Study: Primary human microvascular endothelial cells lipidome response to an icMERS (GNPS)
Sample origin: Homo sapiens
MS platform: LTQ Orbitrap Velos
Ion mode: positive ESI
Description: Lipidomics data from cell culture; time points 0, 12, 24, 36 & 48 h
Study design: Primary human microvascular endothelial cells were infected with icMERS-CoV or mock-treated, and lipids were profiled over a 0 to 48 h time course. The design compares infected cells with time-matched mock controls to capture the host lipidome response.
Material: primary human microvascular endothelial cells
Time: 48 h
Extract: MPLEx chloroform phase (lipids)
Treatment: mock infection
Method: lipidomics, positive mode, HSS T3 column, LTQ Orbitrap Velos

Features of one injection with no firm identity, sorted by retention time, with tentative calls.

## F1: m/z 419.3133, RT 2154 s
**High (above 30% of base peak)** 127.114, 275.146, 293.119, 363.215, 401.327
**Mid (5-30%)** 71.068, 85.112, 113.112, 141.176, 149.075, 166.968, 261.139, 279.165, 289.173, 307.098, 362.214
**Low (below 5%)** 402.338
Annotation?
Best ion formula, uncertain: C26H43O4+. A better scan would help confirm this. Some main peaks are unassigned, so the spectrum may be mixed.

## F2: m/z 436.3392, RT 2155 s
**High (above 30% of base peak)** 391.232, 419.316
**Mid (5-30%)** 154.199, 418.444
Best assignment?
Best ion formula, uncertain: C26H46NO4+. A better scan would help confirm this. Some main peaks are unassigned, so the spectrum may be mixed.

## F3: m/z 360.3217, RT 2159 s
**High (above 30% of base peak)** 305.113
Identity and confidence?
The ion is C22H43NNaO+. This ion alone may not settle the call. Some main peaks are unassigned, so the spectrum may be mixed.

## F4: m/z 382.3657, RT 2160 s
**High (above 30% of base peak)** 354.370 [C23H48NO+], 364.382
**Mid (5-30%)** 323.375
**Low (below 5%)** 282.345, 355.025, 365.324
What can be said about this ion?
Best ion formula, uncertain: C24H48NO2+. (p = 0.77)

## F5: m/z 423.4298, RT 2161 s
**High (above 30% of base peak)** 99.091 [C5H11N2+], 140.143 [C9H18N+], 423.429 [precursor]
**Mid (5-30%)** 95.085 [C7H11+], 97.101 [C7H13+], 98.096 [C6H12N+], 109.101 [C8H13+], 112.075 [C6H10NO+], 123.116 [C9H15+], 137.132 [C10H17+], 140.107 [C8H14NO+], 155.154 [C9H19N2+], 169.133 [C9H17N2O+], 284.294 [C18H38NO+], 350.340 [C23H44NO+], 367.274, 377.377 [C26H49O+], 405.373
Best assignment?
[M+H]+ of C27H54N2O; a weak lead is N-(2,2,6,6-tetramethylpiperidin-4-yl)octadecanamide, CCCCCCCCCCCCCCCCCC(=O)NC1CC(C)(C)NC(C)(C)C1 or something close to it. (p = 0.64).
Chance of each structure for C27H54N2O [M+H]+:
- N-(2,2,6,6-tetramethylpiperidin-4-yl)octadecanamide, CCCCCCCCCCCCCCCCCC(=O)NC1CC(C)(C)NC(C)(C)C1: 0.64
- not listed: 0.36

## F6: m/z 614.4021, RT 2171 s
**High (above 30% of base peak)** 91.054 [C7H7+]
**Mid (5-30%)** 105.033 [C7H5O+], 111.044 [C6H7O2+], 129.054 [C6H9O3+], 140.143, 475.398, 598.496
**Low (below 5%)** 95.085 [C7H11+], 557.458
Identity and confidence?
C36H56NO7+; most likely C36H52O7 as [M+NH4]+. No structure assigned. (p = 0.85).
Chance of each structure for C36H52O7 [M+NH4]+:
- CCCCCCCCCCCCCCCC(=O)OCC(O)C1OC(c2ccccc2)OC2COC(c3ccccc3)OC21: 0.18
- CC(C)CCCCCCCCCCCCC(=O)OCC(O)C1OC(c2ccccc2)OC2COC(c3ccccc3)OC21: 0.10
- not listed: 0.72

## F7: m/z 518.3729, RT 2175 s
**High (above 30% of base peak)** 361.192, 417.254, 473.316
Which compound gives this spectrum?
Candidate ion formulas, none certain: C31H53NO3P+ (score 0.25, explains 100%). Precursor loses C2H7N to 473.316.

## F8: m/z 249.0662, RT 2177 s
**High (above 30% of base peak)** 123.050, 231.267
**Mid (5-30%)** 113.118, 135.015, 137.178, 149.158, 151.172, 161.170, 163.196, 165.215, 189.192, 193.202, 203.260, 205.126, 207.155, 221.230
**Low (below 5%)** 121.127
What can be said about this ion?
The ion is C13H14O3P+. A better scan would help confirm this.

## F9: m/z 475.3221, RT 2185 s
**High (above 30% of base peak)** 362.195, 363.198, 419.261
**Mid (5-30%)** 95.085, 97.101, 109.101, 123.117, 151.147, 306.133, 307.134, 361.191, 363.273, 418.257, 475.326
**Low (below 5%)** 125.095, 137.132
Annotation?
Precursor loses C4H8 to 419.261. Small ions: 151.147 C11H19+, 123.117 C9H15+, 109.101 C8H13+, 97.101 C7H13+, 95.085 C7H11+.

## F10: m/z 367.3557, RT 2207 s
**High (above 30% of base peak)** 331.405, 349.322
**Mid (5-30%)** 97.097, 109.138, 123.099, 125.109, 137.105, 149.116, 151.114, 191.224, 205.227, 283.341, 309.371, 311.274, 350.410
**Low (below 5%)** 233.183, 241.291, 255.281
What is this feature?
The ion is C24H47O2+. A better scan would help confirm this. Some main peaks are unassigned, so the spectrum may be mixed.

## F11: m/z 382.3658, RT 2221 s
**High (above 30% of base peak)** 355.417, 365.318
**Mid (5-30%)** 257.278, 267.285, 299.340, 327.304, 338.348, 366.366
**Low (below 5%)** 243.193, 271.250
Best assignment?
The ion is C24H48NO2+. A better scan would help confirm this. Some main peaks are unassigned, so the spectrum may be mixed.

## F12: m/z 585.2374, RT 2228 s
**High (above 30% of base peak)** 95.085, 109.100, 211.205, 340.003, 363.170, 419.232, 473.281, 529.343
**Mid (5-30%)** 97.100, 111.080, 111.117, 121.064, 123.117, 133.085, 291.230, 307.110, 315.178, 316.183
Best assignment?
Small ions: 133.085 C6H13O3+, 123.117 C9H15+, 121.064 C8H9O+, 111.117 C8H15+, 111.080 C7H11O+, 109.100 C8H13+, 97.100 C7H13+, 95.085 C7H11+.

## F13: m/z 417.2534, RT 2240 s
**High (above 30% of base peak)** 361.191 [C21H30O3P+]
**Mid (5-30%)** 305.129 [C17H22O3P+], 417.254 [precursor]
Best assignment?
C25H38O3P+; most likely C25H37O3P as [M+H]+. No structure assigned. (p = 0.88).
Chance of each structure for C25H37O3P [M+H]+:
- CC(C)(C)c1ccc(OP(C)(=O)Oc2ccc(C(C)(C)C)cc2C(C)(C)C)cc1 (in silico): 0.08
- Cc1ccc(OP(O)Oc2ccc(C(C)(C)C)cc2C(C)(C)C)c(C(C)(C)C)c1: 0.05
- Cc1cc(C(C)(C)C)ccc1OP(O)Oc1ccc(C(C)(C)C)cc1C(C)(C)C: 0.04
- not listed: 0.83

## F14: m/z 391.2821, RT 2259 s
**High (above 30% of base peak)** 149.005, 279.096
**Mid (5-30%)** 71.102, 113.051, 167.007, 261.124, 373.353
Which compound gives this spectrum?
Best ion formula, uncertain: C24H39O4+. A better scan would help confirm this. Some main peaks are unassigned, so the spectrum may be mixed.

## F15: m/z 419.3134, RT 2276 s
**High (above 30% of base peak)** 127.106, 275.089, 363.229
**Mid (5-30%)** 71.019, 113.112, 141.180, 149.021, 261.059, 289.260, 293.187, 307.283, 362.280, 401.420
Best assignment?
Best ion formula, uncertain: C26H43O4+. A better scan would help confirm this. Some main peaks are unassigned, so the spectrum may be mixed.

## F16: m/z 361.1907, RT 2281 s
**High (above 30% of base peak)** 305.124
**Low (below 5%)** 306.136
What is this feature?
Best ion formula, uncertain: C21H30O3P+. A better scan would help confirm this. Some main peaks are unassigned, so the spectrum may be mixed.

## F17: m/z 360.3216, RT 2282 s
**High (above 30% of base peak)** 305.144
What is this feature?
The ion is C22H43NNaO+. This ion alone may not settle the call. Some main peaks are unassigned, so the spectrum may be mixed.

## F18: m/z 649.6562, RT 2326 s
**High (above 30% of base peak)** 312.325 [C20H42NO+]
**Mid (5-30%)** 184.073
**Low (below 5%)** 488.950
Annotation?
Best ion formula, uncertain: C42H85N2O2+. (p = 0.74)

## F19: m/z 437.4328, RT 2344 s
**High (above 30% of base peak)** 95.085 [C7H11+], 97.101 [C7H13+], 109.101 [C8H13+], 111.116 [C8H15+], 123.116 [C9H15+], 125.132 [C9H17+], 137.132 [C10H17+], 151.148 [C11H19+]
**Mid (5-30%)** 127.111 [C8H15O+], 139.148 [C10H19+], 149.132 [C11H17+], 165.163 [C12H21+], 177.163 [C13H21+], 179.179 [C13H23+], 191.179 [C14H23+], 193.194 [C14H25+], 233.226 [C17H29+], 381.291
Identity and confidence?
C29H57O2+; most likely C29H56O2 as [M+H]+. No structure assigned. (p = 0.86)

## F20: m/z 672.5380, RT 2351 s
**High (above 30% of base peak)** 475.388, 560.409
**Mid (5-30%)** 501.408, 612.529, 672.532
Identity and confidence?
Best ion formula, uncertain: C38H74NO8+. A better scan would help confirm this. Some main peaks are unassigned, so the spectrum may be mixed.

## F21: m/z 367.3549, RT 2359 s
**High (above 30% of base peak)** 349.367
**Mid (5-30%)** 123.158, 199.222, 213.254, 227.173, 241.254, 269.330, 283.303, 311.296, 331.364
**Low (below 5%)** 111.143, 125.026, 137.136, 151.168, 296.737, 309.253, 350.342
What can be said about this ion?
Best ion formula, uncertain: C24H47O2+. Some main peaks are unassigned, so the spectrum may be mixed.

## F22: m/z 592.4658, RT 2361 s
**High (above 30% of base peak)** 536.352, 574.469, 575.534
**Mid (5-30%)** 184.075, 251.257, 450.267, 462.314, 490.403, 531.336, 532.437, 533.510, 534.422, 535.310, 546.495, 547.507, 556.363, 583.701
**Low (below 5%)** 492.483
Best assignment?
The ion is C32H67NO6P+. A better scan would help confirm this.

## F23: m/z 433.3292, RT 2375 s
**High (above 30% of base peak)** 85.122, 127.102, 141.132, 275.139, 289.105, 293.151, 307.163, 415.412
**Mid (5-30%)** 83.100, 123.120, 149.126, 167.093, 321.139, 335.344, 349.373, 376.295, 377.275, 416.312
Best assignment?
Best ion formula, uncertain: C27H45O4+. A better scan would help confirm this. Some main peaks are unassigned, so the spectrum may be mixed.

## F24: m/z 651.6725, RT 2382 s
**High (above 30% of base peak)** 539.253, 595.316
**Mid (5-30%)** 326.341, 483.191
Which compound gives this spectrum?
The ion is C42H87N2O2+. A better scan would help confirm this. Some main peaks are unassigned, so the spectrum may be mixed.

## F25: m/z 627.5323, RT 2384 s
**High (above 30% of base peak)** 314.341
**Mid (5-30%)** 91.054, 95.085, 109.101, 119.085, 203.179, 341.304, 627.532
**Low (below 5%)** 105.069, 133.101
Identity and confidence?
Best ion formula, uncertain: C41H71O4+. Some main peaks are unassigned, so the spectrum may be mixed.
